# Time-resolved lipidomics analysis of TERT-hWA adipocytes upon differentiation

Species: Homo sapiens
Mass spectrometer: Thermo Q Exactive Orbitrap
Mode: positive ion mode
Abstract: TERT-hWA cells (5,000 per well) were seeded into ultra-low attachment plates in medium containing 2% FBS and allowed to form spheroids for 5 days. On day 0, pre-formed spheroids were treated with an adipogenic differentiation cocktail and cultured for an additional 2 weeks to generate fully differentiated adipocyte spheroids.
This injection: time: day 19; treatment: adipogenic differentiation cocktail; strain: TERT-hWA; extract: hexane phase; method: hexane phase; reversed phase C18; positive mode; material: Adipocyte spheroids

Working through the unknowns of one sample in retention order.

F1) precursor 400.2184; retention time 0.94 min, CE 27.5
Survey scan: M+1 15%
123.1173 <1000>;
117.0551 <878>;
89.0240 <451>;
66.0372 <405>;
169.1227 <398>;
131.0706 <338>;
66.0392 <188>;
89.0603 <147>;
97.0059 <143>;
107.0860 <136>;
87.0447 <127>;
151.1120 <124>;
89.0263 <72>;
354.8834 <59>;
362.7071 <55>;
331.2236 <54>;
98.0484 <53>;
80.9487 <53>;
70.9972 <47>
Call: Likely formula C16H30O10 ([M+NH4]+, ion C16H34NO10+). Likely class: Carboxylic acids and derivatives. This scan alone may not settle the call.
Ranked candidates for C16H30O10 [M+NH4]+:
- CCOC(=O)OCCOCCOCCOCCOCCOC(=O)OCC (in silico) 0.08
- COC(=O)COCCOCCOCCOCCOCCOCC(=O)OC 0.07
- not listed 0.85

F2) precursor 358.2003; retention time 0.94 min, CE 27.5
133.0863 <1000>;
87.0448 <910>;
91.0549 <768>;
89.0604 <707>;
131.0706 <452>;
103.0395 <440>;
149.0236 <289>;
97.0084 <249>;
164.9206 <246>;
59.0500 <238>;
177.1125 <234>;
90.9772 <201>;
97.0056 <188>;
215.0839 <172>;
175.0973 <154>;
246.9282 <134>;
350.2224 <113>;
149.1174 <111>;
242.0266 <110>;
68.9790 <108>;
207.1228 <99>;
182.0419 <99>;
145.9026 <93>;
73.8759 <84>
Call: Ion formula probably C21H28NO4+. This scan alone may not settle the call. The spectrum may be mixed.

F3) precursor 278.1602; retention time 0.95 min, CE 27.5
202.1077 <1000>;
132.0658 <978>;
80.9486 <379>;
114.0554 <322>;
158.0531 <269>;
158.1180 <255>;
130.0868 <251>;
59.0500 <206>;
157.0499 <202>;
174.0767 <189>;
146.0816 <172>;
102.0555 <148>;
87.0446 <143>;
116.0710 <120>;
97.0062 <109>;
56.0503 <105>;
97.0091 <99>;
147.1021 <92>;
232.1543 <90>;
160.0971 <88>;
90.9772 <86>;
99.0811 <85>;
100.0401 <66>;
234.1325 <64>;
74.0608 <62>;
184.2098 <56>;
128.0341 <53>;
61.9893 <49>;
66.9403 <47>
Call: Assigned ions: 202.1077 C9H16NO4+, 132.0658 C5H10NO3+, 114.0554 C5H8NO2+. Ion formula probably C12H24NO6+. Likely class: Carboxylic acids and derivatives. The spectrum may be mixed.

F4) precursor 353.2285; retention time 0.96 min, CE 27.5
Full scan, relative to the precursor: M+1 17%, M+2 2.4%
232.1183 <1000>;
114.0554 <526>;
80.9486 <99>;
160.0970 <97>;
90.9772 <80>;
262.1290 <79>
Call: Ion formula probably C15H33N2O7+. Another ion of the same compound would help confirm this. Much of the strong signal is not assigned to this ion.

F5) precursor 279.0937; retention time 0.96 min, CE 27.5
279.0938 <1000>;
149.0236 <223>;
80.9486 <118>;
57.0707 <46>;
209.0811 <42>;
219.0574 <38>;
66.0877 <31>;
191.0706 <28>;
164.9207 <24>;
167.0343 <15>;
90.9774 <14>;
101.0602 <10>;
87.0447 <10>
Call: Ion formula probably C18H16OP+. The spectrum may be mixed.

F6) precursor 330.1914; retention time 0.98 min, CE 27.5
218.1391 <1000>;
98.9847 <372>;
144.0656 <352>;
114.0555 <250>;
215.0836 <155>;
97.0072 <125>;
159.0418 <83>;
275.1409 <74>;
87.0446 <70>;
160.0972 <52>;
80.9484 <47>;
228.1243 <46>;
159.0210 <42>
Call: Main product ions: 218.1391 C10H20NO4+, 144.0656 C6H10NO3+, 114.0555 C5H8NO2+, 87.0446 C4H7O2+. Ion formula probably C16H28NO6+. The spectrum may be mixed.

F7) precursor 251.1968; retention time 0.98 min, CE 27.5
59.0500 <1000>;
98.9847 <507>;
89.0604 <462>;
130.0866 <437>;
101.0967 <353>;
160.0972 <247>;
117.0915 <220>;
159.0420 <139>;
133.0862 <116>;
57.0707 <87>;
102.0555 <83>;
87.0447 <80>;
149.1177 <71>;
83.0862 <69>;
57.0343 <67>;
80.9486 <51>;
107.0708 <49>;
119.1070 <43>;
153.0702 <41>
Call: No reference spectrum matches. Formula: undetermined. Low-mass fragments fit 149.1177 C7H17O3+, 133.0862 C6H13O3+, 117.0915 C6H13O2+, 101.0967 C6H13O+, 89.0604 C4H9O2+. Commonly read as 89.0604 (polyethylene glycol unit), though other structures fit. The spectrum may be mixed.

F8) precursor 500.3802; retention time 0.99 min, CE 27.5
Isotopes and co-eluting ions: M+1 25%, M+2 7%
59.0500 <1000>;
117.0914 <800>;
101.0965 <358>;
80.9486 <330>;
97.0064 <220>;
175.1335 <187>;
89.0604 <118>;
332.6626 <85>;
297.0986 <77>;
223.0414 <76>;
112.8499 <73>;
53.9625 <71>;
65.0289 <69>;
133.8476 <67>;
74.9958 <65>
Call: Peaks explained: 117.0914 C6H13O2+, 101.0965 C6H13O+, 59.0500 C3H7O+. Likely PPG (8), CC(O)COC(C)COC(C)COC(C)COC(C)COC(C)COC(C)COC(C)CO (C24H50O9, [M+NH4]+). Likely class: Organooxygen compounds.
Ranked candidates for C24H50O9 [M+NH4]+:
- PPG (8), CC(O)COC(C)COC(C)COC(C)COC(C)COC(C)COC(C)COC(C)CO 0.85
- not listed 0.15
